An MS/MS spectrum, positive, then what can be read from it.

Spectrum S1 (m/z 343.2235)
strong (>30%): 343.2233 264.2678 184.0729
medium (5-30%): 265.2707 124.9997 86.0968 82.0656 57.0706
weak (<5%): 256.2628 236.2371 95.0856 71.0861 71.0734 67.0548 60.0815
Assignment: Low-mass fragments fit 86.0968 C5H12N+, 82.0656 C5H8N+. Retention time: 11.0 min.

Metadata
Organism: Homo sapiens
Study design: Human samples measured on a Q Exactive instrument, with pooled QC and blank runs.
Method: Q Exactive
Project: data grenoble-08-06-2020-blabla
